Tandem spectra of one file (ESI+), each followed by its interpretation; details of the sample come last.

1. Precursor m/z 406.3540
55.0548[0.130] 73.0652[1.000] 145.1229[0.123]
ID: Formula candidates: C22H48NO5+ (score 0.53, explains 59%). Under C22H48NO5+: main product ions: 145.1229 C8H17O2+, 73.0652 C4H9O+, 55.0548 C4H7+. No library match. RT = 8.2 min

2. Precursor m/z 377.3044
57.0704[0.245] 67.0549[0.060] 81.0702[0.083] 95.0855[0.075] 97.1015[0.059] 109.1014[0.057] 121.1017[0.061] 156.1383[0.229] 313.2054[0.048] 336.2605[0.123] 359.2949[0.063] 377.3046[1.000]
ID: Tentative composition C22H42NaO3+. Another ion of the same compound would help confirm this. (p = 0.75). RT = 10.3 min.
Peak assignments: 57.0704 C4H9+ | 67.0549 C5H7+ | 81.0702 C6H9+ | 95.0855 C7H11+ | 97.1015 C7H13+ | 109.1014 C8H13+ | 121.1017 C9H13+ | 377.3046 C22H42NaO3+ (precursor)

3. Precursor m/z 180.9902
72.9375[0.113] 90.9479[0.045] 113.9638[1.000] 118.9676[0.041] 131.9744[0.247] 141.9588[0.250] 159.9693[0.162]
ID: Likely inorganic or metal-containing ion. (p = 0.80). RT = 13.5 min

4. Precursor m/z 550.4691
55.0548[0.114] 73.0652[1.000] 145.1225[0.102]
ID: Formula candidates: C30H64NO7+ (score 0.73, explains 62%). Under C30H64NO7+: main product ions: 145.1225 C8H17O2+, 73.0652 C4H9O+, 55.0548 C4H7+. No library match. RT = 9.7 min

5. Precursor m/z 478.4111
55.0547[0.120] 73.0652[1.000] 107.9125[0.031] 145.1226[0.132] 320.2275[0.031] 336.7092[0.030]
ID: Formula candidates: C26H56NO6+ (score 0.83, explains 62%). Under C26H56NO6+: fragments: 145.1226 C8H17O2+, 73.0652 C4H9O+, 55.0547 C4H7+. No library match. RT = 9.3 min

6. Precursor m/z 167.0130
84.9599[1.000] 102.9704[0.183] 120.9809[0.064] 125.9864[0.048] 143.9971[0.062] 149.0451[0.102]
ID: Likely calcium adduct ion: CaC5H7N2O2+. (p = 0.89). RT = 2.9 min

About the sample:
Sample origin: Mus musculus
MS platform: Q Exactive
Preparation in this study: Microflow LC on a Q Exactive.
Study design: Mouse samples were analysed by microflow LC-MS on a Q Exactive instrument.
Method: microflow LC, Q Exactive
Project: 07192021 samples QE data
Tags: mouse
Repository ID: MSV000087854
